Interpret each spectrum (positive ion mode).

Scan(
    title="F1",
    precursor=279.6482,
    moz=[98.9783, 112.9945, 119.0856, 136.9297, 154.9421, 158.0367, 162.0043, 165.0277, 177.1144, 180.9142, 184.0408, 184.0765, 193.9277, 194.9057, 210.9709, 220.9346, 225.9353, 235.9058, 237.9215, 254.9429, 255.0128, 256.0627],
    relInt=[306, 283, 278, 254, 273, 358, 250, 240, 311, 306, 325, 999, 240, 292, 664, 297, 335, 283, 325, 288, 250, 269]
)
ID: Reads as inorganic or metal-containing ion. It comes off at 6.1 min.

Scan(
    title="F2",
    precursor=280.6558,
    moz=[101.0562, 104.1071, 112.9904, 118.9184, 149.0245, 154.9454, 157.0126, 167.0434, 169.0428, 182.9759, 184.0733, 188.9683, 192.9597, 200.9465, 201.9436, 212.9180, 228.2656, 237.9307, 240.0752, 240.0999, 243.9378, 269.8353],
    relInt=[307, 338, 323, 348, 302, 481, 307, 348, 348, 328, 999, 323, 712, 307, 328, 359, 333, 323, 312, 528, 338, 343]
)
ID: Reads as inorganic or metal-containing ion. This scan alone may not settle the call. It comes off at 6.5 min.

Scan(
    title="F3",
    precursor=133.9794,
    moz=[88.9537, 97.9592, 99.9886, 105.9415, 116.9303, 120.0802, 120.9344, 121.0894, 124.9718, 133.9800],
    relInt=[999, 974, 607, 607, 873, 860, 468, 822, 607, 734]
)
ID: Reads as inorganic or metal-containing ion. It comes off at 6.3 min.

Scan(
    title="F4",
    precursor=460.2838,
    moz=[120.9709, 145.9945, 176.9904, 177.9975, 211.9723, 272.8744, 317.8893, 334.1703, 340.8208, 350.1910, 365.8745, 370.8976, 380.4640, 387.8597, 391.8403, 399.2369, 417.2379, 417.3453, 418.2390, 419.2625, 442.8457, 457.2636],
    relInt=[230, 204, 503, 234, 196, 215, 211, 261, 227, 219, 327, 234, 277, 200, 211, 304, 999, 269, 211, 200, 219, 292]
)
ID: Tentatively the lipid LPE O-16:1 (C21H44NO6P, [M+Na]+). Some main peaks are unassigned, so the spectrum may be mixed. It comes off at 6.4 min.

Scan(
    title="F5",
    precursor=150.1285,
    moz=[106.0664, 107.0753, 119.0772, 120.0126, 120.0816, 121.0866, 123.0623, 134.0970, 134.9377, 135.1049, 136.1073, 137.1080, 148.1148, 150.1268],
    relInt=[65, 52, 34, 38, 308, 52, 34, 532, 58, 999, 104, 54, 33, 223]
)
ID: Candidate ion formulas, none certain: C10H16N+, score 0.82. Top candidate: [M+H]+ of C10H15N. Assuming C10H16N+: fragments: 134.0970 C9H12N+, 120.0816 C8H10N+, 106.0664 C7H8N+. It comes off at 6.2 min.

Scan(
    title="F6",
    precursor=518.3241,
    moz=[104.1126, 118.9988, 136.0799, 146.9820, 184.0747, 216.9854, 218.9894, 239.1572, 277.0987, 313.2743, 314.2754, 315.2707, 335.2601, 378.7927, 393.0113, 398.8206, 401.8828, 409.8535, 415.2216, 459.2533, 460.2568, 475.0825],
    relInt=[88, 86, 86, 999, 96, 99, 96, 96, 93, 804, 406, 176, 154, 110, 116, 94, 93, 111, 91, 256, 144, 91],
    ann=["", "", "", "C2H5NaO4P+", "", "", "", "", "", "C19H37O3+", "", "C22H35O+", "C21H35O3+", "", "", "", "", "", "", "", "", ""]
)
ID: Tentatively the lipid LPC 16:0 (C24H50NO7P, [M+Na]+). It comes off at 6.2 min.

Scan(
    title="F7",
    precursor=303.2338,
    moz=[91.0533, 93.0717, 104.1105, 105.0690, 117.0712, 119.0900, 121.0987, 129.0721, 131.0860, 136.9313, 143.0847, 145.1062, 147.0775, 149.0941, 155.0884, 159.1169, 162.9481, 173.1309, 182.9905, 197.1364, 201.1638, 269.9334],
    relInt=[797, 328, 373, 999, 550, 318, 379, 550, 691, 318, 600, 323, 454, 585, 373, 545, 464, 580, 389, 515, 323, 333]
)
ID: The ion is C20H31O2+. Some main peaks are unassigned, so the spectrum may be mixed. It comes off at 6.4 min.

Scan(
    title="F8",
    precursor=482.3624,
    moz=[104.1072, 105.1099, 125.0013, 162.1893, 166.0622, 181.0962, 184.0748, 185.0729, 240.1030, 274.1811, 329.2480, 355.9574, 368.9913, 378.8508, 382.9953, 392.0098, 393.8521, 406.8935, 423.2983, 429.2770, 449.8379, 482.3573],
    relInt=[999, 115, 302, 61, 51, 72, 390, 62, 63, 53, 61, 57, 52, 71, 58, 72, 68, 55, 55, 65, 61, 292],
    ann=["C5H14NO+", "", "C2H6O4P+", "", "", "", "C5H15NO4P+", "", "", "", "", "", "", "", "", "", "", "", "", "", "", "precursor"]
)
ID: Ion formula probably C24H53NO6P+. Another ion of the same compound would help confirm this. It comes off at 6.4 min.

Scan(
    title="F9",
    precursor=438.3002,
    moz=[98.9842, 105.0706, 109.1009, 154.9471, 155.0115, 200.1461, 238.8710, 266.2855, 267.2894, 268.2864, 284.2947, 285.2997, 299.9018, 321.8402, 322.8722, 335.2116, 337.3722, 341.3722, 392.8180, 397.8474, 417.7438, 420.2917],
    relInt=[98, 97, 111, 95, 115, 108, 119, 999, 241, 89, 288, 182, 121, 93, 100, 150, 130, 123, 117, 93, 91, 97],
    ann=["H4O4P+", "C8H9+", "C8H13+", "", "C3H8O5P+", "", "", "C18H36N+", "", "", "C18H38NO+", "", "", "", "", "", "", "", "", "", "", "C21H43NO5P+ (loss of H2O)"]
)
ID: Tentatively the lipid LPE O-16:1 (C21H44NO6P, [M+H]+). It comes off at 6.3 min.

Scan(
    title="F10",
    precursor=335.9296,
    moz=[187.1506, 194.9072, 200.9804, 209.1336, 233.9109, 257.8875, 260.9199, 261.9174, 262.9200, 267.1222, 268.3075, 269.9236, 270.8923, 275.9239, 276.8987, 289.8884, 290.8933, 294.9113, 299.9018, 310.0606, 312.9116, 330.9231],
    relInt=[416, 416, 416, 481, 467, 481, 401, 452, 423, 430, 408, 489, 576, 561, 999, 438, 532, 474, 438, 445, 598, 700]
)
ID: Reads as inorganic or metal-containing ion. It comes off at 6.2 min.

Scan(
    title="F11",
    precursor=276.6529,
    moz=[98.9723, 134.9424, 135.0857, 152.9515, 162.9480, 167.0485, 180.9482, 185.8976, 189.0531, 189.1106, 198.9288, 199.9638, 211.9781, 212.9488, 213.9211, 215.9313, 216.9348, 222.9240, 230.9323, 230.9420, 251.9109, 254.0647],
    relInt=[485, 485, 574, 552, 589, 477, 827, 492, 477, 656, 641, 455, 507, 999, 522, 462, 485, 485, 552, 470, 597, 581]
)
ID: Reads as inorganic or metal-containing ion. It comes off at 6.2 min.

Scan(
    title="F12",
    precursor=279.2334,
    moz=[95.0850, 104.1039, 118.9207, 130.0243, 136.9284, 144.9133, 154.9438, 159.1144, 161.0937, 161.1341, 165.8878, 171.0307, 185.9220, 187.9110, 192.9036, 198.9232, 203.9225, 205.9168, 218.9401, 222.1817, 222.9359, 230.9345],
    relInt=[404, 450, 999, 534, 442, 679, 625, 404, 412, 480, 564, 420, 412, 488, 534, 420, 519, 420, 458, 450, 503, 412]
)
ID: Ion formula probably C18H31O2+. This scan alone may not settle the call. Some main peaks are unassigned, so the spectrum may be mixed. It comes off at 6.4 min.

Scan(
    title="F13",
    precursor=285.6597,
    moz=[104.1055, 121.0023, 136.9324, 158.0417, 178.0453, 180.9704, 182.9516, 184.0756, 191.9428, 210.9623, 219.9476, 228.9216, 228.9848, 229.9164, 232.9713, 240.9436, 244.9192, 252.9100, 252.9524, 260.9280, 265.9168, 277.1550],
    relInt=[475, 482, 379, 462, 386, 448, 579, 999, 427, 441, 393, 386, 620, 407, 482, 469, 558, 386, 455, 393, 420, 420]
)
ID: Reads as inorganic or metal-containing ion. It comes off at 6.3 min.

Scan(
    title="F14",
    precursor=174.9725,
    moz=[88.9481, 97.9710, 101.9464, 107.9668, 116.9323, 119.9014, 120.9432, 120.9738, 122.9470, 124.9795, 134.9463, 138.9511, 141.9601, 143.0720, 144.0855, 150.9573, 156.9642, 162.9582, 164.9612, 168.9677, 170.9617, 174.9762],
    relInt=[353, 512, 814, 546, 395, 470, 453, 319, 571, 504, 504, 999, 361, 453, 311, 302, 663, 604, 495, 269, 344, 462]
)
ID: Reads as inorganic or metal-containing ion. It comes off at 6.4 min.

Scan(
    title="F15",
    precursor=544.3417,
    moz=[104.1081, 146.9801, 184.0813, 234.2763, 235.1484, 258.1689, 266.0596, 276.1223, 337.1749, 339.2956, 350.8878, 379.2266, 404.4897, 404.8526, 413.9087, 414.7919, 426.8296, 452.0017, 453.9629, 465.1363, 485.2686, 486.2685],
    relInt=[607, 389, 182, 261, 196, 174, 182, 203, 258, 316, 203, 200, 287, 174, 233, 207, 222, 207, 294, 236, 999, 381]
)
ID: C26H52NNaO7P+; most likely C26H52NO7P as [M+Na]+. No structure assigned. Some main peaks are unassigned, so the spectrum may be mixed. It comes off at 6.4 min.

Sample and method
Source: Homo sapiens
Mass spectrometer: maXis
Preparation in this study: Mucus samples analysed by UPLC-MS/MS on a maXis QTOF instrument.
Material: sinus mucus
Data set: CF sinusitis samples
Tags: cystic fibrosis, sinusitis, sputum
